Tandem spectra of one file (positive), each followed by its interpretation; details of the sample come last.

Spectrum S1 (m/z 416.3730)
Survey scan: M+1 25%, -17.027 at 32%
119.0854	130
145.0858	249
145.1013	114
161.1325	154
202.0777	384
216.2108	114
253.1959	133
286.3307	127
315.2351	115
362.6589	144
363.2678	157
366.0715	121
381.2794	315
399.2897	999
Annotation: Best ion formula, uncertain: C24H50NO4+. This scan alone may not settle the call. Much of the strong signal is not assigned to this ion. Retention time: 15.8 min. Collision energy 25.

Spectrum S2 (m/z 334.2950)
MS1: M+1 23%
60.0444	489	C2H6NO+
103.1124	72	C6H15O+
122.0734	81	C8H10O+•
129.0695	72
133.9280	71
137.1181	70
202.0777	198
206.8368	77
211.8323	75
316.2845	505	C18H38NO3+ loss of H2O
317.2892	97
334.2953	999	C18H40NO4+ (precursor)
Annotation: Best ion formula, uncertain: C18H40NO4+. (p = 0.72). Retention time: 15.7 min. Collision energy 25.

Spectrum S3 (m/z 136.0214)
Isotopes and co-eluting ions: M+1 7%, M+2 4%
95.0492	7
109.0107	38	C6H5S+ loss of HCN
136.0213	999	C7H6NS+ (precursor)
Annotation: Ion formula C7H6NS+; adduct and structure open. (p = 1.00). Retention time: 15.6 min. Collision energy 25.

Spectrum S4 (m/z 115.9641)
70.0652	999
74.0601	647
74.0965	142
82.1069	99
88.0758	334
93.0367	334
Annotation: No annotation. Retention time: 16.0 min. Collision energy 25.

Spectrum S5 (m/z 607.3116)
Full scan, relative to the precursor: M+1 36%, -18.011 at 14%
124.0758	46	C7H10NO+
180.1019	817	C10H14NO2+
181.1051	46
202.0777	38
287.1391	222	C16H19N2O3+
301.1542	62	C17H21N2O3+
303.1344	40	C16H19N2O4+
303.1703	999	C17H23N2O3+
304.1736	159
305.1496	500	C16H21N2O4+
306.1531	67
481.2163	91
482.2252	60
588.2896	36
607.3119	123	C33H43N4O7+ (precursor)
Annotation: Best ion formula, uncertain: C33H43N4O7+. Class: Tetrapyrroles and derivatives. (p = 0.82). Retention time: 15.8 min. Collision energy 25.

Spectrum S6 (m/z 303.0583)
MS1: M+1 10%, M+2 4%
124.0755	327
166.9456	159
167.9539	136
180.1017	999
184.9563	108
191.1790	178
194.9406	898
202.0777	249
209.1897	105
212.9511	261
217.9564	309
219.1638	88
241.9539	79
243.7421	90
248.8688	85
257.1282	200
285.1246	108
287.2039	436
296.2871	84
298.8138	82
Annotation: Reads as inorganic or metal-containing ion. This scan alone may not settle the call. (p = 0.78). Retention time: 15.8 min. Collision energy 25.

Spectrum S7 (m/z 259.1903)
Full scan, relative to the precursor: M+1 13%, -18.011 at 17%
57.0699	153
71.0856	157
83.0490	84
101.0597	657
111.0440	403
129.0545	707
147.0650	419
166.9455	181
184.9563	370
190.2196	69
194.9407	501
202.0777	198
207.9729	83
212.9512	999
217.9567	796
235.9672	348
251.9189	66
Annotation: Likely formula C14H26O4 ([M+H]+, ion C14H27O4+). Much of the strong signal is not assigned to this ion. Retention time: 15.7 min. Collision energy 25.

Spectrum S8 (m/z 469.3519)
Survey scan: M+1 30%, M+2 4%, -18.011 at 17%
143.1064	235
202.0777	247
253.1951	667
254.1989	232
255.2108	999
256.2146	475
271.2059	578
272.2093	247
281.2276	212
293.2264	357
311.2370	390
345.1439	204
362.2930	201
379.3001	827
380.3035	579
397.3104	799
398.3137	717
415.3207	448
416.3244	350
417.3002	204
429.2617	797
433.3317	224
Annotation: Likely formula C27H48O6 ([M+H]+, ion C27H49O6+). Much of the strong signal is not assigned to this ion. Retention time: 16.0 min. Collision energy 25.

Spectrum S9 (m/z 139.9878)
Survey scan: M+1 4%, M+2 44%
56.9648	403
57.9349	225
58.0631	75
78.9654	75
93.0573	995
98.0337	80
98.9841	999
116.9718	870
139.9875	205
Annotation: Reads as inorganic or metal-containing ion. (p = 0.80). Retention time: 15.8 min. Collision energy 25.

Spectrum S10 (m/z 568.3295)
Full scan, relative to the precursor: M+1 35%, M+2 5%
159.1170	31	C12H15+
162.1126	43	C7H16NO3+
202.0777	61
253.1953	79	C19H25+
283.1698	37	C19H23O2+
375.2680	41	C27H35O+
376.2707	34	C19H38NO6+
393.2792	227	C27H37O2+
394.2819	80
411.2899	32	C27H39O3+
496.2870	38	C30H42NO3S+ loss of H8O4
497.2932	32	C27H45O6S+ loss of C3H5NO
514.2985	240	C30H44NO4S+ loss of 3 H2O
515.3009	155
516.3083	80
532.3087	166	C30H46NO5S+ loss of 2 H2O
533.3114	112
534.3235	63
550.3192	208	C30H48NO6S+ loss of H2O
551.3223	117
552.3323	82
568.3300	999	C30H50NO7S+ (precursor)
Annotation: Best ion formula, uncertain: C30H50NO7S+. (p = 0.52). Retention time: 15.7 min. Collision energy 25.

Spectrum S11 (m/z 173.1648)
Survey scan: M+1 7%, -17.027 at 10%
55.9109	116
72.0444	852	C3H6NO+
80.1163	106
86.0965	879	C5H12N+ loss of C4H9NO
89.0710	865	C3H9N2O+ loss of C6H12
122.0192	226
130.9665	163
132.0658	125
132.1019	331
146.0811	408
148.9768	271
149.9406	142
150.0139	197
150.9291	113
150.9329	100
150.9400	156
150.9645	110
173.1649	999	C9H21N2O+ (precursor)
Annotation: Likely formula C9H20N2O ([M+H]+, ion C9H21N2O+). (p = 0.84). Retention time: 15.8 min. Collision energy 25.
Structure candidates for C9H20N2O [M+H]+, most likely first: 1,1-dimethyl-3-(3-methylpentan-2-yl)urea, CCC(C)C(C)NC(=O)N(C)C: 0.11 | not listed: 0.89

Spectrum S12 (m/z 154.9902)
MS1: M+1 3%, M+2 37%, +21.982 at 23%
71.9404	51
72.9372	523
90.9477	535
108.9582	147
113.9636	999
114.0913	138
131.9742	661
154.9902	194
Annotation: Reads as inorganic or metal-containing ion. (p = 0.80). Retention time: 15.7 min. Collision energy 25.

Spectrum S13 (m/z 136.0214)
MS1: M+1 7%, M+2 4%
95.0492	8
109.0107	47	C6H5S+ loss of HCN
136.0214	999	C7H6NS+ (precursor)
Annotation: Ion formula C7H6NS+; adduct and structure open. (p = 1.00). Retention time: 15.7 min. Collision energy 25.

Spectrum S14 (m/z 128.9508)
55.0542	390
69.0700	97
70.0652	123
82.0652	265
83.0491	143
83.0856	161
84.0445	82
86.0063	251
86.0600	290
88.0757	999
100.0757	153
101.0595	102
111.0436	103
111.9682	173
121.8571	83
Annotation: Not annotated. The spectrum may be mixed. Retention time: 15.8 min. Collision energy 25.

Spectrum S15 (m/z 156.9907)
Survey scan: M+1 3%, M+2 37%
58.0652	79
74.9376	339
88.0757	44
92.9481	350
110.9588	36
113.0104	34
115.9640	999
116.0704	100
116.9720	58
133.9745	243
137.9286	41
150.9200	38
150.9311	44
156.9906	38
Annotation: Reads as inorganic or metal-containing ion. (p = 0.80). Retention time: 15.8 min. Collision energy 25.

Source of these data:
Species: Homo sapiens
MS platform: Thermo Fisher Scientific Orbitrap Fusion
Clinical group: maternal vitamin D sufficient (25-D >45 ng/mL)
Extract: methanol
Material: infant stool
Run details: chromatography: Reversed phase; Phenomenex Luna C18 (100 mm x 1 mm, 3-micron, 100 angstrom Pore); vitamin d status: High; sample source: Infant Stool MS Ionization
Data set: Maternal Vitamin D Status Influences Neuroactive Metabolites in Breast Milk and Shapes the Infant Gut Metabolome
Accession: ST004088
